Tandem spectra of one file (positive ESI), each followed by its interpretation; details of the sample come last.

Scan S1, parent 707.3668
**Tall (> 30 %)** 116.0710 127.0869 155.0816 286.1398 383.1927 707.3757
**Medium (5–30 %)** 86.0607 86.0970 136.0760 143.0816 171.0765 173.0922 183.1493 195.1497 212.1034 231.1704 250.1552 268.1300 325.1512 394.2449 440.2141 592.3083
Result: Fragments with one fitting formula: 173.0922 C7H13N2O3+, 171.0765 C7H11N2O3+, 155.0816 C7H11N2O2+, 143.0816 C6H11N2O2+, 136.0760 C8H10NO+, 127.0869 C6H11N2O+, 116.0710 C5H10NO2+, 86.0970 C5H12N+, 86.0607 C4H8NO+. Formula: undetermined. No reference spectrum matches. It comes off at 2.7 min.

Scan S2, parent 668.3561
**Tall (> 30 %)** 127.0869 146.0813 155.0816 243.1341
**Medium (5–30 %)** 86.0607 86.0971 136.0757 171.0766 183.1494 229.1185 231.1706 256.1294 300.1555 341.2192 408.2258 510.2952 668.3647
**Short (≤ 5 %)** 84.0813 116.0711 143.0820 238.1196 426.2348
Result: Fragments with one fitting formula: 171.0766 C7H11N2O3+, 155.0816 C7H11N2O2+, 146.0813 C6H12NO3+, 136.0757 C8H10NO+, 127.0869 C6H11N2O+, 86.0971 C5H12N+, 86.0607 C4H8NO+. Formula: undetermined. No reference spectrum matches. It comes off at 2.7 min.

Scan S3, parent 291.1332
**Tall (> 30 %)** 245.1284 [C14H17N2O2+ (loss of CH2O2)] 291.1339 [precursor]
**Medium (5–30 %)** 168.0808 [C12H10N+] 185.1074 [C12H13N2+] 231.1129 [C13H15N2O2+ (loss of C2H4O2)]
**Short (≤ 5 %)** 84.0813 86.0970 [C5H12N+] 103.0546 120.0811 [C8H10N+] 128.1072 131.0493 273.1233 [C15H17N2O3+ (loss of H2O)] 274.1074 [C15H16NO4+ (loss of NH3)]
Result: Best ion formula, uncertain: C15H19N2O4+. Confidence 0.51. It comes off at 2.9 min.

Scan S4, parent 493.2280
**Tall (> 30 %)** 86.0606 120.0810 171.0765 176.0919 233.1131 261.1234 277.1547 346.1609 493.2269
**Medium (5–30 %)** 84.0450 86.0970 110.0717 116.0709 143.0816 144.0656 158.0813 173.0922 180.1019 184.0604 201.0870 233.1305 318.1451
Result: Fragments with one fitting formula: 173.0922 C7H13N2O3+, 171.0765 C7H11N2O3+, 158.0813 C7H12NO3+, 144.0656 C6H10NO3+, 143.0816 C6H11N2O2+, 120.0810 C8H10N+, 116.0709 C5H10NO2+, 86.0970 C5H12N+, 86.0606 C4H8NO+, 84.0450 C4H6NO+. Formula: undetermined. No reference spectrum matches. It comes off at 2.9 min.

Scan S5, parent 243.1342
**Tall (> 30 %)** 84.0450 [C4H6NO+] 86.0970 [C5H12N+] 98.0605 [C5H8NO+] 126.0551 [C6H8NO2+] 132.1020 [C6H14NO2+] 197.1284 [C10H17N2O2+ (loss of CH2O2)]
**Medium (5–30 %)** 146.1175 [C7H16NO2+ (loss of C4H3NO2)] 183.1129 [C9H15N2O2+ (loss of C2H4O2)] 211.1077 [C10H15N2O3+ (loss of CH4O)] 243.1337 [precursor]
**Short (≤ 5 %)** 84.0813 116.0708 129.0660 [C5H9N2O2+] 141.0658 141.1022 152.0581 155.1178 169.0972 [C8H13N2O2+ (loss of C3H6O2)] 183.1486 187.1230 215.1178 225.1234 [C11H17N2O3+ (loss of H2O)]
Result: Likely formula C11H18N2O4 ([M+H]+, ion C11H19N2O4+). A better scan would help confirm this. Confidence 0.78. It comes off at 3.0 min.
Structure candidates for C11H18N2O4 [M+H]+, most likely first: 3-(5-butan-2-yl-3,6-dioxopiperazin-2-yl)propanoic acid, CCC(C)C1NC(=O)C(CCC(=O)O)NC1=O 0.07 | PyroglutamylIsoleucine, CCC(C)C(NC(=O)C1CCC(=O)N1)C(=O)O 0.05 | Pyroglutamylleucine, CC(C)CC(NC(=O)C1CCC(=O)N1)C(=O)O 0.05 | other 0.83

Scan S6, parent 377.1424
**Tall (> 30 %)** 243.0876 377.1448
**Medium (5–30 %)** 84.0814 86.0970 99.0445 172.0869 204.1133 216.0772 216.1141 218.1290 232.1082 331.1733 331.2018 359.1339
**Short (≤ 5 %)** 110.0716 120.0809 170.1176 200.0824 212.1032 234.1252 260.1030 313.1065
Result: Fragments with one fitting formula: 172.0869 C10H10N3+, 99.0445 C5H7O2+, 86.0970 C5H12N+, 84.0814 C5H10N+. Formula: undetermined. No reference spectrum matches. It comes off at 3.2 min.

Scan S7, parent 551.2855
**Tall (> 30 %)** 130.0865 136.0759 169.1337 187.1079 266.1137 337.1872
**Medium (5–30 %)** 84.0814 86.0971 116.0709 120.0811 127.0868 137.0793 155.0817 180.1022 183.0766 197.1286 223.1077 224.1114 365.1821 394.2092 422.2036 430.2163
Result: Fragments with one fitting formula: 169.1337 C9H17N2O+, 155.0817 C7H11N2O2+, 136.0759 C8H10NO+, 130.0865 C6H12NO2+, 127.0868 C6H11N2O+, 120.0811 C8H10N+, 116.0709 C5H10NO2+, 86.0971 C5H12N+, 84.0814 C5H10N+. Formula: undetermined. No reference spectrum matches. It comes off at 3.3 min.

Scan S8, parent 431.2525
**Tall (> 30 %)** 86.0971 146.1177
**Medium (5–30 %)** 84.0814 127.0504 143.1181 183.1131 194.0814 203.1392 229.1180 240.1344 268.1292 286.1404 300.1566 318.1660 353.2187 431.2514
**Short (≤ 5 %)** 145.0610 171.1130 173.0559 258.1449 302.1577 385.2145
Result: Fragments with one fitting formula: 146.1177 C7H16NO2+, 143.1181 C7H15N2O+, 127.0504 C5H7N2O2+, 86.0971 C5H12N+, 84.0814 C5H10N+. Formula: undetermined. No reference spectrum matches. It comes off at 3.4 min.

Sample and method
Source: Alteromonas
MS platform: Q Exactive
Extract: PPL SPE, acidified to pH 2
Genotype: wild type
Method: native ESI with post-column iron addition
Medium: iron-supplemented medium
Data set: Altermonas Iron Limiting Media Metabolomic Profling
